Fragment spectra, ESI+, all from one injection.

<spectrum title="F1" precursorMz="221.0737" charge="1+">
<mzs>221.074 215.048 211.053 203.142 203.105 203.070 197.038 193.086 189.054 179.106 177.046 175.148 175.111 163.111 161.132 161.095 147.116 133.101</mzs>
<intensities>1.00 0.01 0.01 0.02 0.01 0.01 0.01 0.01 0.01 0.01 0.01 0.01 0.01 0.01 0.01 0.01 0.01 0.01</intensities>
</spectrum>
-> Fragments with one fitting formula: 133.101 C10H13+. Formula: undetermined. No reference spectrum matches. Retention 364 s.

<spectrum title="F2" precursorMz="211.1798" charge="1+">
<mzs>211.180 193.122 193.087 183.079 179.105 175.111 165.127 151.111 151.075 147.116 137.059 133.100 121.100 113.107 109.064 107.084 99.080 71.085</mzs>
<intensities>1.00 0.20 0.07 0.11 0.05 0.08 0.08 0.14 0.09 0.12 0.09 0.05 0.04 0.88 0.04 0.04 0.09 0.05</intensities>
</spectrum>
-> Likely formula C12H22N2O ([M+H]+, ion C12H23N2O+). Confidence 0.87. Retention 366 s.
Candidates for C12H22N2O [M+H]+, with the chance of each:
  N-(5-cyanopentyl)hexanamide, CCCCCC(=O)NCCCCCC#N, p=0.28
  CC(C)(C)CC(=O)N1CCC2CNCC21, p=0.05
  not listed, p=0.67
Assigned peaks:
  211.180 = C12H23N2O+ precursor
  165.127 = C11H17O+ (CH6N2 lost)
  151.111 = C10H15O+ (C2H8N2 lost)
  147.116 = C11H15+ (CH8N2O lost)
  133.100 = C10H13+ (C2H10N2O lost)
  121.100 = C9H13+ (C3H10N2O lost)
  113.107 = C6H13N2+ (C6H10O lost)
  109.064 = C7H9O+
  107.084 = C8H11+
  99.080 = C6H11O+
  71.085 = C5H11+

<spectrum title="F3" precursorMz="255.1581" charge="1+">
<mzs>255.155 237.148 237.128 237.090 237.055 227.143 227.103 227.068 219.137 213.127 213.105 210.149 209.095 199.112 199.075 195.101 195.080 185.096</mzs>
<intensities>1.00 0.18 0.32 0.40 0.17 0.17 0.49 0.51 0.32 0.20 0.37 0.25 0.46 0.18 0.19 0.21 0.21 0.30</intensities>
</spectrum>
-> Ion formula C14H23O4+; adduct and structure open. This scan alone may not settle the call. Retention 367 s.

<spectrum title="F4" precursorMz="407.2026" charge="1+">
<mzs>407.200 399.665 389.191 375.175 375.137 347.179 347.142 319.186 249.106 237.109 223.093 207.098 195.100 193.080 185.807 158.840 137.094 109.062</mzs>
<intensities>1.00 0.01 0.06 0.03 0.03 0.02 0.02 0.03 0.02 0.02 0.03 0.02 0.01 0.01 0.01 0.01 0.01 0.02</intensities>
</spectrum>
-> Tentative composition C20H32NaO7+. Retention 371 s.

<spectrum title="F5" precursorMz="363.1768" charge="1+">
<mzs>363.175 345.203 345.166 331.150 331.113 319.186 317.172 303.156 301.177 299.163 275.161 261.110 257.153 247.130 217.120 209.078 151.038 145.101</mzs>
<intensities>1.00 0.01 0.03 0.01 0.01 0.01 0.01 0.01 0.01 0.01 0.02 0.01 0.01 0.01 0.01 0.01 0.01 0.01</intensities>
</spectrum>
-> Tentative composition C18H28NaO6+. Confidence 0.59. Retention 374 s.
Assigned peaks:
  363.175 = C18H28NaO6+ precursor
  345.166 = C18H26NaO5+ (H2O lost)
  331.150 = C17H24NaO5+ (CH4O lost)
  319.186 = C17H28NaO4+ (CO2 lost)
  301.177 = C17H26NaO3+ (CH2O3 lost)
  275.161 = C15H24NaO3+ (C3H4O3 lost)
  257.153 = C17H21O2+
  209.078 = C9H14NaO4+
  151.038 = C8H7O3+
  145.101 = C11H13+

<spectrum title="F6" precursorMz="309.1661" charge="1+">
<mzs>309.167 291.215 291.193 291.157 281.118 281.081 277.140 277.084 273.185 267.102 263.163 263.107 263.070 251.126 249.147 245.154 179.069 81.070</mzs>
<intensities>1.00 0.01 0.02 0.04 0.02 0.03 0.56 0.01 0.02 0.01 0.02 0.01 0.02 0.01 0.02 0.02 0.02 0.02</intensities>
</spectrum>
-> Tentative composition C15H26NaO5+. This scan alone may not settle the call. Confidence 0.68. Retention 378 s.
Assigned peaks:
  309.167 = C15H26NaO5+ precursor
  277.140 = C14H22NaO4+ (CH4O lost)

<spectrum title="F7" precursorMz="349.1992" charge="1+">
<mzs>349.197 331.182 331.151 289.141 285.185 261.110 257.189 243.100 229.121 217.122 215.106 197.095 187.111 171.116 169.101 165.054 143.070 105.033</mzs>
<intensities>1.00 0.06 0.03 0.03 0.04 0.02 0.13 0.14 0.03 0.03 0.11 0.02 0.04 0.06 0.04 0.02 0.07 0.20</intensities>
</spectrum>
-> Ranked ion formulas (unconfirmed): C20H29O5+ (57% of fragment height). Top candidate: [M+H]+ of C20H28O5. Under C20H29O5+: assigned ions: 261.110 C15H17O4+, 257.189 C18H25O+, 229.121 C15H17O2+, 217.122 C14H17O2+, 215.106 C14H15O2+, 187.111 C13H15O+, 171.116 C13H15+, 169.101 C13H13+, 165.054 C9H9O3+, 143.070 C7H11O3+, 105.033 C7H5O+. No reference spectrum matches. Retention 380 s.

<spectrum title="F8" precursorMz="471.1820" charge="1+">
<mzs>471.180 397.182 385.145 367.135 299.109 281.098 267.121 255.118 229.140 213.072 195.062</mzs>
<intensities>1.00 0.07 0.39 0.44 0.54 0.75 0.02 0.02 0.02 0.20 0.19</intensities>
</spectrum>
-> [M+Na]+ of C20H32O11, probably CC(O)CC(=O)OC(C)CC(=O)OC(C)CC(=O)OC(C)CC(=O)OC(C)CC(=O)O. Class: Carboxylic acids and derivatives. Confidence 0.78. Retention 380 s.
Candidates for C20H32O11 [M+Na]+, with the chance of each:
  CC(O)CC(=O)OC(C)CC(=O)OC(C)CC(=O)OC(C)CC(=O)OC(C)CC(=O)O, p=0.78
  not listed, p=0.22
Assigned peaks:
  471.180 = C20H32NaO11+ precursor
  397.182 = C18H30NaO8+ (C2H2O3 lost)
  385.145 = C16H26NaO9+ (C4H6O2 lost)
  367.135 = C16H24NaO8+
  299.109 = C12H20NaO7+
  281.098 = C12H18NaO6+
  213.072 = C8H14NaO5+
  195.062 = C8H12NaO4+

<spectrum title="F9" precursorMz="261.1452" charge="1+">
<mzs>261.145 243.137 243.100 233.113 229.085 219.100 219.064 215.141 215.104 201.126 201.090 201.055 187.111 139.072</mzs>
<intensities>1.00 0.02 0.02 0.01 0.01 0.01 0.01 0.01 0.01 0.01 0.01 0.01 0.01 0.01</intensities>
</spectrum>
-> Tentative composition C14H22NaO3+. Retention 397 s.

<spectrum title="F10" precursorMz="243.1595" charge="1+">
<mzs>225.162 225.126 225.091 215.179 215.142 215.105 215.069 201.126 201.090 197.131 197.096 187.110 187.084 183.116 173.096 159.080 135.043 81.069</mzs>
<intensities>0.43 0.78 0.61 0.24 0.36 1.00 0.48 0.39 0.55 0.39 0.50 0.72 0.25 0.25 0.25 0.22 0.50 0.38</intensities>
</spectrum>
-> Fragments with one fitting formula: 81.069 C6H9+. Formula: undetermined. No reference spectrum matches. Retention 406 s.

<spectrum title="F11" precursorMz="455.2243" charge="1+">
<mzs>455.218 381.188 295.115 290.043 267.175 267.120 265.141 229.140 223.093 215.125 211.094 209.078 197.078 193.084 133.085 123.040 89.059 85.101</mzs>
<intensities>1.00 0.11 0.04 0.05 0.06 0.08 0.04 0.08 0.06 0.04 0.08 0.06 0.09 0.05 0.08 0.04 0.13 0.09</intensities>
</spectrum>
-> Fragments with one fitting formula: 133.085 C6H13O3+, 89.059 C4H9O2+, 85.101 C6H13+. Formula: undetermined. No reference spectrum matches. Retention 411 s.

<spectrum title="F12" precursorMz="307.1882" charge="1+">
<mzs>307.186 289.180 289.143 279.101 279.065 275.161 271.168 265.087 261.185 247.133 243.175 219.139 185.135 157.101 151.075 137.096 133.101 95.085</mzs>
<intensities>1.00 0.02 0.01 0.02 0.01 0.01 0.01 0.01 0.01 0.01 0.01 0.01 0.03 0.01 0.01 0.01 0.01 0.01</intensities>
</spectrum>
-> Mass differences fit CH4O to 275.161. Fragments with one fitting formula: 95.085 C7H11+. Formula: undetermined. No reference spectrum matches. Retention 415 s.

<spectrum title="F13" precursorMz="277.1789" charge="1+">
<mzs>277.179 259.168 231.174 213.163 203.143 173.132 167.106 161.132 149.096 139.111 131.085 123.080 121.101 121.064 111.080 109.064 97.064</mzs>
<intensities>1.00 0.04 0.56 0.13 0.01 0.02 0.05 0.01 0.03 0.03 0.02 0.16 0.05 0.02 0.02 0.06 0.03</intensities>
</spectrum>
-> [M+H]+ of C17H24O3; best candidate, uncertain: 13-Keto-8(14)-Podocarpen-18-oic acid, CC1(C(=O)O)CCCC2(C)C3CCC(=O)C=C3CCC12. Confidence 0.59. Retention 417 s.
Candidates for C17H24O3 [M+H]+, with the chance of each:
  13-Keto-8(14)-Podocarpen-18-oic acid, CC1(C(=O)O)CCCC2(C)C3CCC(=O)C=C3CCC12, p=0.59
  CC1(C(=O)O)CCC2C(CCC3=CC(=O)CCC32C)C1, p=0.04
  CC(C)=C1CC(C)(C(=O)O)C23CCCC12CC(=O)CC3, p=0.03
  not listed, p=0.34
Assigned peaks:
  277.179 = C17H25O3+ precursor
  259.168 = C17H23O2+ (H2O lost)
  231.174 = C16H23O+ (CH2O2 lost)
  213.163 = C16H21+ (CH2O2 + H2O lost)
  173.132 = C13H17+
  167.106 = C10H15O2+
  149.096 = C10H13O+
  139.111 = C9H15O+
  123.080 = C8H11O+
  121.101 = C9H13+
  111.080 = C7H11O+
  109.064 = C7H9O+
  97.064 = C6H9O+

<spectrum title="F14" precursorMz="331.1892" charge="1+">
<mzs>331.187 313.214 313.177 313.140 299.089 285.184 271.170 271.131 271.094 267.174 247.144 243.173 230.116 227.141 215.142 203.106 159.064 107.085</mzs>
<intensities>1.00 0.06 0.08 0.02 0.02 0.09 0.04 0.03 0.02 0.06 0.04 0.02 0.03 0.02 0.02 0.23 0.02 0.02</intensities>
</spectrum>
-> Likely formula C20H26O4 ([M+H]+, ion C20H27O4+). Confidence 0.78. Retention 424 s.
Assigned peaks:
  331.187 = C20H27O4+ precursor
  285.184 = C19H25O2+ (CH2O2 lost)
  271.131 = C17H19O3+ (C3H8O lost)
  267.174 = C19H23O+ (CH2O2 + H2O lost)
  243.173 = C17H23O+ (C3H4O3 lost)
  227.141 = C16H19O+
  215.142 = C15H19O+
  203.106 = C13H15O2+
  159.064 = C7H11O4+
  107.085 = C8H11+

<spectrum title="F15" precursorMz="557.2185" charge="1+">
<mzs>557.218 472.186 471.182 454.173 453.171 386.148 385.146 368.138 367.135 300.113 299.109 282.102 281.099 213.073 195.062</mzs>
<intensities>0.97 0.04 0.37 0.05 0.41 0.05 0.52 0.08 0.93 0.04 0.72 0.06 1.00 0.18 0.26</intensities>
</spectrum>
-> [M+Na]+ of C24H38O13, probably CC(O)CC(=O)OC(C)CC(=O)OC(C)CC(=O)OC(C)CC(=O)OC(C)CC(=O)OC(C)CC(=O)O. Confidence 0.79. Retention 424 s.
Candidates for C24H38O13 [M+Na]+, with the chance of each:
  CC(O)CC(=O)OC(C)CC(=O)OC(C)CC(=O)OC(C)CC(=O)OC(C)CC(=O)OC(C)CC(=O)O, p=0.79
  not listed, p=0.21
Assigned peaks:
  557.218 = C24H38NaO13+ precursor
  471.182 = C20H32NaO11+ (C4H6O2 lost)
  453.171 = C20H30NaO10+
  385.146 = C16H26NaO9+
  367.135 = C16H24NaO8+
  299.109 = C12H20NaO7+
  281.099 = C12H18NaO6+
  213.073 = C8H14NaO5+
  195.062 = C8H12NaO4+

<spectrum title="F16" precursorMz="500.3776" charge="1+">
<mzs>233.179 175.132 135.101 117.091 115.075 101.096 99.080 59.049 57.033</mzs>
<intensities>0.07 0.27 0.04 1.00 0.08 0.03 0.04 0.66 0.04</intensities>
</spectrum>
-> [M+NH4]+ of C24H50O9, probably PPG (8), CC(O)COC(C)COC(C)COC(C)COC(C)COC(C)COC(C)COC(C)CO. Confidence 0.72. Retention 425 s.
Candidates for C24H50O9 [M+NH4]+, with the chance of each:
  PPG (8), CC(O)COC(C)COC(C)COC(C)COC(C)COC(C)COC(C)COC(C)CO, p=0.72
  CC(O)COC(C)COC(C)COC(C)COCC(C)OCC(C)OCC(C)OCC(C)O, p=0.06
  not listed, p=0.22
Assigned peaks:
  175.132 = C9H19O3+
  117.091 = C6H13O2+
  115.075 = C6H11O2+
  59.049 = C3H7O+
  57.033 = C3H5O+

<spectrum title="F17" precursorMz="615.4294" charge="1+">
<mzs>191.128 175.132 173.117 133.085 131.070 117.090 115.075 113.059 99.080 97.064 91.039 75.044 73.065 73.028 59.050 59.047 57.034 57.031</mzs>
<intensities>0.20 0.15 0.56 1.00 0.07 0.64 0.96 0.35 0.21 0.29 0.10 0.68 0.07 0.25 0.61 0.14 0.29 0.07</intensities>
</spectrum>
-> [M+H]+ of C30H62O12; a weak lead is CC(O)COC(C)COC(C)COC(COCC(C)OCC(C)OC(C)CO)COCC(C)OCC(C)OC(C)CO or something close to it. Confidence 0.52. Retention 425 s.
Candidates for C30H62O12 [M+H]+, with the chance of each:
  CC(O)COC(C)COC(C)COCC(COCC(C)OCC(C)OCC(C)O)OCC(C)OCC(C)OCC(C)O, p=0.07
  CC(CO)OCC(C)OCC(C)OCC(C)OCC(C)OCC(C)OCC(C)OCC(C)OCC(C)OCC(O)CO (in silico), p=0.05
  COCCOCC(O)COC(C)COC(C)COC(C)COC(C)COC(C)COC(C)COC(C)COC(C)CO, p=0.04
  CC(O)COC(C)COC(C)COC(COCC(C)OCC(C)OC(C)CO)COCC(C)OCC(C)OC(C)CO, p=0.03
  not listed, p=0.81
Assigned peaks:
  191.128 = C9H19O4+
  175.132 = C9H19O3+
  173.117 = C9H17O3+
  133.085 = C6H13O3+
  131.070 = C6H11O3+
  117.090 = C6H13O2+
  115.075 = C6H11O2+
  113.059 = C6H9O2+
  99.080 = C6H11O+
  97.064 = C6H9O+
  91.039 = C3H7O3+
  75.044 = C3H7O2+
  73.065 = C4H9O+
  73.028 = C3H5O2+
  59.050 = C3H7O+
  57.034 = C3H5O+

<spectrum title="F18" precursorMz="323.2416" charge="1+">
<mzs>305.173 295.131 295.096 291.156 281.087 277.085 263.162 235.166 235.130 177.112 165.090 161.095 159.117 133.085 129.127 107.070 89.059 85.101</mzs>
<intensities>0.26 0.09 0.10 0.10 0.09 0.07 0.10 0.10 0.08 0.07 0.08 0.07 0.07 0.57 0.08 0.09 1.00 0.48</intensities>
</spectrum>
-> Likely formula C16H34O6 ([M+H]+, ion C16H35O6+). Class: Organooxygen compounds. Confidence 0.73. Retention 427 s.
Assigned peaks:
  177.112 = C8H17O4+
  165.090 = C10H13O2+
  161.095 = C11H13O+
  133.085 = C6H13O3+
  129.127 = C8H17O+
  107.070 = C4H11O3+
  89.059 = C4H9O2+
  85.101 = C6H13+

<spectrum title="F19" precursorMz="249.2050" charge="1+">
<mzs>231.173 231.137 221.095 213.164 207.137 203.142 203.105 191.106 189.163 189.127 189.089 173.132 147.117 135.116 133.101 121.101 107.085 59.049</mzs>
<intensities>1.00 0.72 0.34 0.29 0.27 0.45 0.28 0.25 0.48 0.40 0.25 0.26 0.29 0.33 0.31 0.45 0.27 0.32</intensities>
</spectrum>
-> Tentative composition C13H29O4+. The call may need more than this one scan. Retention 439 s.

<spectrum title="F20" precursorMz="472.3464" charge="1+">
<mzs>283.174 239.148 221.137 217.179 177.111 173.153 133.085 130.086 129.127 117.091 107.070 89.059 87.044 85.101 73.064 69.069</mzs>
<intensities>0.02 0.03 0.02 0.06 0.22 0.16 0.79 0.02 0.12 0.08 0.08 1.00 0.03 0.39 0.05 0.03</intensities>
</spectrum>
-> [M+NH4]+ of C22H46O9; best candidate, uncertain: CCCCCCOCCOCCOCCOCCOCCOCCOCCOCCO. Class: Organooxygen compounds. Confidence 0.59. Retention 441 s.
Candidates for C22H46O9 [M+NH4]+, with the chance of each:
  CCCCCCOCCOCCOCCOCCOCCOCCOCCOCCO, p=0.59
  CCC(C)CCOCCOCCOCCOCCOCCOCCOCCOCCO, p=0.08
  not listed, p=0.33
Assigned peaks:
  217.179 = C12H25O3+
  177.111 = C8H17O4+
  173.153 = C10H21O2+
  133.085 = C6H13O3+
  129.127 = C8H17O+
  117.091 = C6H13O2+
  107.070 = C4H11O3+
  89.059 = C4H9O2+
  85.101 = C6H13+
  73.064 = C4H9O+

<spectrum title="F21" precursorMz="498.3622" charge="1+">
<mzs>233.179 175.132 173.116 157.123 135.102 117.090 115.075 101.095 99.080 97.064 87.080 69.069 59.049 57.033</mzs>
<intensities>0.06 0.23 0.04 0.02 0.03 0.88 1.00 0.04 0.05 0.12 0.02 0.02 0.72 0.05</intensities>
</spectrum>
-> Likely formula C24H48O9 ([M+NH4]+, ion C24H52NO9+). Confidence 0.87. Retention 444 s.
Assigned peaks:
  175.132 = C9H19O3+
  173.116 = C9H17O3+
  117.090 = C6H13O2+
  115.075 = C6H11O2+
  101.095 = C6H13O+
  99.080 = C6H11O+
  97.064 = C6H9O+
  59.049 = C3H7O+
  57.033 = C3H5O+

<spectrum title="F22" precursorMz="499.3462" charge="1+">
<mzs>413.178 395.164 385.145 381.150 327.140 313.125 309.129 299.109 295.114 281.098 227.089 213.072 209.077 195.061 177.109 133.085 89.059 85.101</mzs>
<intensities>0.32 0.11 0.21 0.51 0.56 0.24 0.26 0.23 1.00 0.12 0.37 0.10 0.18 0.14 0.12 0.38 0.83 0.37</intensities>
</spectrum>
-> Likely formula C24H50O10 ([M+H]+, ion C24H51O10+). Much of the strong signal is not assigned to this ion. Retention 446 s.

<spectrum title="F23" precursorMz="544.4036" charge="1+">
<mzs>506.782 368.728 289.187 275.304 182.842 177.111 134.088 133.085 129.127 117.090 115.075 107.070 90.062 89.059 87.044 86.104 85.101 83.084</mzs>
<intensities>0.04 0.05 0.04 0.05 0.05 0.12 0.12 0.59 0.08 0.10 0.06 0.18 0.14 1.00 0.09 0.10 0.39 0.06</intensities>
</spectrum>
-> Likely formula C26H54O10 ([M+NH4]+, ion C26H58NO10+). This scan alone may not settle the call. Confidence 0.89. Retention 448 s.
Assigned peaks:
  177.111 = C8H17O4+
  133.085 = C6H13O3+
  129.127 = C8H17O+
  117.090 = C6H13O2+
  115.075 = C6H11O2+
  107.070 = C4H11O3+
  89.059 = C4H9O2+
  87.044 = C4H7O2+
  85.101 = C6H13+
  83.084 = C6H11+

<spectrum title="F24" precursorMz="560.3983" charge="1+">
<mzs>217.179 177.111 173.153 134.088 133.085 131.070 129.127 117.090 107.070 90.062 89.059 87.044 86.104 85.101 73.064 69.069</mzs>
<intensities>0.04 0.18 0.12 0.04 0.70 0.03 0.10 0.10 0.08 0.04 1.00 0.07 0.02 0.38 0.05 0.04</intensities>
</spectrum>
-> [M+NH4]+ of C26H54O11; best candidate, uncertain: CCCCCCOCCOCCOCCOCCOCCOCCOCCOCCOCCOCCO. Class: Organooxygen compounds. Confidence 0.52. Retention 450 s.
Candidates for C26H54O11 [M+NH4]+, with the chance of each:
  CCCCCCOCCOCCOCCOCCOCCOCCOCCOCCOCCOCCO, p=0.52
  CCC(C)CCOCCOCCOCCOCCOCCOCCOCCOCCOCCOCCO (in silico), p=0.03
  not listed, p=0.45
Assigned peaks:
  217.179 = C12H25O3+
  177.111 = C8H17O4+
  173.153 = C10H21O2+
  133.085 = C6H13O3+
  129.127 = C8H17O+
  117.090 = C6H13O2+
  107.070 = C4H11O3+
  89.059 = C4H9O2+
  87.044 = C4H7O2+
  85.101 = C6H13+
  73.064 = C4H9O+

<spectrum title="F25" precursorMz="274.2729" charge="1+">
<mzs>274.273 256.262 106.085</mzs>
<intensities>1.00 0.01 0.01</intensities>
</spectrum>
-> Ion formula C16H36NO2+; adduct and structure open. This scan alone may not settle the call. Confidence 0.98. Retention 455 s.
Candidates, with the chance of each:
  Palmitic acid, CCCCCCCCCCCCCCCC(=O)O as [M+NH4]+, p=0.30
  Lauryldiethanolamine, CCCCCCCCCCCCN(CCO)CCO as [M+H]+, p=0.05
  not listed, p=0.65
Assigned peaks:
  274.273 = C16H36NO2+ precursor
  256.262 = C16H34NO+ (H2O lost)
  106.085 = C4H12NO2+

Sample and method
Source given for the study: environmental samples
Mass spectrometer: LTQ Orbitrap Elite
Material: sea spray aerosol on filter
Project: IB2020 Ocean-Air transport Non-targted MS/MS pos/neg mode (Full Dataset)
